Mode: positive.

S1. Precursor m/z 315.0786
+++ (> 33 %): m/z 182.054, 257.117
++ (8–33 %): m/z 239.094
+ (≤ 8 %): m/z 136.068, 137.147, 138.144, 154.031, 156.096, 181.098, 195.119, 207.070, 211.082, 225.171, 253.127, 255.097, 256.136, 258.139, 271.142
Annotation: Best ion formula, uncertain: C10H16N2NaO8+. This scan alone may not settle the call. Some main peaks are unassigned, so the spectrum may be mixed. RT = 2.7 min

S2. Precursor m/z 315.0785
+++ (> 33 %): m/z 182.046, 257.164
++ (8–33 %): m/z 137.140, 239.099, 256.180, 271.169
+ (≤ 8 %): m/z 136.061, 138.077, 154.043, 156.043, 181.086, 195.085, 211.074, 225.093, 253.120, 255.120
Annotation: Best ion formula, uncertain: C10H16N2NaO8+. This scan alone may not settle the call. Some main peaks are unassigned, so the spectrum may be mixed. RT = 2.7 min

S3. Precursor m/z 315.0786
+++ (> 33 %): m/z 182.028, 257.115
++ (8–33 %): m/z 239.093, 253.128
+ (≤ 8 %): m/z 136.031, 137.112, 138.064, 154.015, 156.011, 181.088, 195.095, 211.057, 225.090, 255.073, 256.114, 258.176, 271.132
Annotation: Best ion formula, uncertain: C10H16N2NaO8+. This scan alone may not settle the call. Some main peaks are unassigned, so the spectrum may be mixed. RT = 2.7 min

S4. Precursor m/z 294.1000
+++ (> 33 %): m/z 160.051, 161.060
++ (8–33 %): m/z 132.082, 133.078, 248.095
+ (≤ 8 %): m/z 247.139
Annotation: Best ion formula, uncertain: C14H17ClN3O2+. RT = 2.7 min.
Fragment ions: 248.095 C13H15ClN3+ | 161.060 C10H9O2+ | 160.051 C8H6N3O+ | 132.082 C9H10N+

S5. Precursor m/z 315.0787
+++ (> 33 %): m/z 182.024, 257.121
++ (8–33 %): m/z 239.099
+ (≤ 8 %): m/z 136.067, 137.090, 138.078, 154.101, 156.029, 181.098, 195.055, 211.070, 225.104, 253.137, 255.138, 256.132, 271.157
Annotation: Best ion formula, uncertain: C10H16N2NaO8+. This scan alone may not settle the call. Some main peaks are unassigned, so the spectrum may be mixed. RT = 2.7 min

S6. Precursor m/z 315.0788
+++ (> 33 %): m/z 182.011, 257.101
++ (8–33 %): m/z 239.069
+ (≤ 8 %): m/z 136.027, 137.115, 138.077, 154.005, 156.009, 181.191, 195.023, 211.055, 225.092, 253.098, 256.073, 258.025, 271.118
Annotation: Best ion formula, uncertain: C10H16N2NaO8+. This scan alone may not settle the call. Some main peaks are unassigned, so the spectrum may be mixed. RT = 2.7 min

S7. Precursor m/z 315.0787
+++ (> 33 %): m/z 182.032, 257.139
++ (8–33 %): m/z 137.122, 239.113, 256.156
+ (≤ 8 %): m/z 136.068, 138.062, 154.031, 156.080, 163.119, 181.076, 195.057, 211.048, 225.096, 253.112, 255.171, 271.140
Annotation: Best ion formula, uncertain: C10H16N2NaO8+. This scan alone may not settle the call. Some main peaks are unassigned, so the spectrum may be mixed. RT = 2.8 min

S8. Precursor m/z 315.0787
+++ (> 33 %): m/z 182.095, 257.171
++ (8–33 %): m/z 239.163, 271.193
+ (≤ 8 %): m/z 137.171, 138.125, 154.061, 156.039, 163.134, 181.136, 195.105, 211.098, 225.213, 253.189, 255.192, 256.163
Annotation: Best ion formula, uncertain: C10H16N2NaO8+. This scan alone may not settle the call. Some main peaks are unassigned, so the spectrum may be mixed. RT = 2.8 min

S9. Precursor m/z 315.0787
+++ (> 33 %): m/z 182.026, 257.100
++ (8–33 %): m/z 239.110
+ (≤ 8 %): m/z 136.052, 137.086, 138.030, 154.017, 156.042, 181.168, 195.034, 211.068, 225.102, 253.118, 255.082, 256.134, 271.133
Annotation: Best ion formula, uncertain: C10H16N2NaO8+. This scan alone may not settle the call. Some main peaks are unassigned, so the spectrum may be mixed. RT = 2.8 min

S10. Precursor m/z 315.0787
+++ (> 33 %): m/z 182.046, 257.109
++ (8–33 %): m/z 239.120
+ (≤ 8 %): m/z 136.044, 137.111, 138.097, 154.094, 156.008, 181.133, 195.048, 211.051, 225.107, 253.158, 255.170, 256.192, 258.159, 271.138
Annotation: Ion formula C10H16N2NaO8+; adduct and structure open. This scan alone may not settle the call. Some main peaks are unassigned, so the spectrum may be mixed. RT = 2.8 min

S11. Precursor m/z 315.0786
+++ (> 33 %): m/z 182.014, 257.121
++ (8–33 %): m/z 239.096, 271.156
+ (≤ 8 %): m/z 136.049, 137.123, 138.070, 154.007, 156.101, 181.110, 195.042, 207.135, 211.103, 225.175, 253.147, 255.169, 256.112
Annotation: Best ion formula, uncertain: C10H16N2NaO8+. This scan alone may not settle the call. Some main peaks are unassigned, so the spectrum may be mixed. RT = 2.8 min

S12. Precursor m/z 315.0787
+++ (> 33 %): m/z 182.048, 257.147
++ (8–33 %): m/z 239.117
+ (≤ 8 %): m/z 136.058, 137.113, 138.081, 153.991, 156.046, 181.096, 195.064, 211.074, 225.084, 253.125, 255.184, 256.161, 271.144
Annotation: Best ion formula, uncertain: C10H16N2NaO8+. This scan alone may not settle the call. Some main peaks are unassigned, so the spectrum may be mixed. RT = 2.8 min

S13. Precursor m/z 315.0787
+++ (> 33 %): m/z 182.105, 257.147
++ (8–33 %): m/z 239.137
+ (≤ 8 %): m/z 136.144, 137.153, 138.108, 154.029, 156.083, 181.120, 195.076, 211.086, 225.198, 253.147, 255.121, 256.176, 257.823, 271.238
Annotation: Best ion formula, uncertain: C10H16N2NaO8+. This scan alone may not settle the call. Some main peaks are unassigned, so the spectrum may be mixed. RT = 2.8 min

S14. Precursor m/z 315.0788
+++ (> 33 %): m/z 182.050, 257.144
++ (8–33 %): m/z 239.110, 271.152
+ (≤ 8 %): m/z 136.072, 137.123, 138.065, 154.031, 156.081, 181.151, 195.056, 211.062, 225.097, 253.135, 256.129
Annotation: Best ion formula, uncertain: C10H16N2NaO8+. This scan alone may not settle the call. Some main peaks are unassigned, so the spectrum may be mixed. RT = 2.9 min

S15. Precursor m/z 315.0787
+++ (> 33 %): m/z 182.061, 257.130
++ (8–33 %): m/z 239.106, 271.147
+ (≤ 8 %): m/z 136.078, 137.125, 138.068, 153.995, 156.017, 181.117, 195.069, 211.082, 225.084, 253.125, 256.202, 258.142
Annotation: Best ion formula, uncertain: C10H16N2NaO8+. This scan alone may not settle the call. Some main peaks are unassigned, so the spectrum may be mixed. RT = 2.9 min

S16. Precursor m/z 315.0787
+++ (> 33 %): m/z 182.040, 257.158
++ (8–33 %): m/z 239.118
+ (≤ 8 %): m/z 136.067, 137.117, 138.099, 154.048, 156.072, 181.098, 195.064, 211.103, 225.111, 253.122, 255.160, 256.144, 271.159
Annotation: Best ion formula, uncertain: C10H16N2NaO8+. This scan alone may not settle the call. Some main peaks are unassigned, so the spectrum may be mixed. RT = 2.9 min

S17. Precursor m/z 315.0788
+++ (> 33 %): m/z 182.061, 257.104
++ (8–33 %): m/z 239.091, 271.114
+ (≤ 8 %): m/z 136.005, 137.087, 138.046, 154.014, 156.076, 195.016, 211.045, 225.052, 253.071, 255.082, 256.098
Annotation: Best ion formula, uncertain: C10H16N2NaO8+. This scan alone may not settle the call. Some main peaks are unassigned, so the spectrum may be mixed. RT = 2.9 min

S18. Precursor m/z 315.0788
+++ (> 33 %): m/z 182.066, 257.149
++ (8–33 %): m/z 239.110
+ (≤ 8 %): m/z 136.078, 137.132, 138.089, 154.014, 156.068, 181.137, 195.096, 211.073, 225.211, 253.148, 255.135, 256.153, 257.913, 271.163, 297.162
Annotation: Best ion formula, uncertain: C10H16N2NaO8+. This scan alone may not settle the call. Some main peaks are unassigned, so the spectrum may be mixed. RT = 2.9 min

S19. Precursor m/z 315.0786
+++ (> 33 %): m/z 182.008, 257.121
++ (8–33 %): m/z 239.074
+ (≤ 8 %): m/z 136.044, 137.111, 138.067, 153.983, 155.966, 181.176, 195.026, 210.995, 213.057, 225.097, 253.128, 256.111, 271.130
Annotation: Best ion formula, uncertain: C10H16N2NaO8+. This scan alone may not settle the call. Some main peaks are unassigned, so the spectrum may be mixed. RT = 2.9 min

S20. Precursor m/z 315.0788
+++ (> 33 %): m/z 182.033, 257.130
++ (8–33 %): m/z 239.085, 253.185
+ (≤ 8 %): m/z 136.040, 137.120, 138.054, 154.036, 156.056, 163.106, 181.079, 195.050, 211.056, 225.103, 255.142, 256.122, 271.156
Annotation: Best ion formula, uncertain: C10H16N2NaO8+. This scan alone may not settle the call. Some main peaks are unassigned, so the spectrum may be mixed. RT = 2.9 min

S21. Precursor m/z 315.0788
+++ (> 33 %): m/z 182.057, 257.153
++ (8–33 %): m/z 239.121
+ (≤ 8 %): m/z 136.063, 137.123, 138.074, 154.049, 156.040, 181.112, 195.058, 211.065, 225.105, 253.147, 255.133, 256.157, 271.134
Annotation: Best ion formula, uncertain: C10H16N2NaO8+. This scan alone may not settle the call. Some main peaks are unassigned, so the spectrum may be mixed. RT = 3.0 min

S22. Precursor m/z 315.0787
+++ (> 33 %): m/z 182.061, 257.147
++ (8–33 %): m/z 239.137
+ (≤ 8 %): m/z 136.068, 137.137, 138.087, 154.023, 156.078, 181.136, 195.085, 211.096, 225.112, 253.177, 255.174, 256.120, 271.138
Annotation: Best ion formula, uncertain: C10H16N2NaO8+. This scan alone may not settle the call. Some main peaks are unassigned, so the spectrum may be mixed. RT = 3.0 min

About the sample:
Species: Homo sapiens
Acquired on: LTQ Orbitrap Velos (Thermo Scientific)
Study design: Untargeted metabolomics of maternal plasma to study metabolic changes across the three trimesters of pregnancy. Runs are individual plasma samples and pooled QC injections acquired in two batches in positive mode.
Material: maternal plasma
Data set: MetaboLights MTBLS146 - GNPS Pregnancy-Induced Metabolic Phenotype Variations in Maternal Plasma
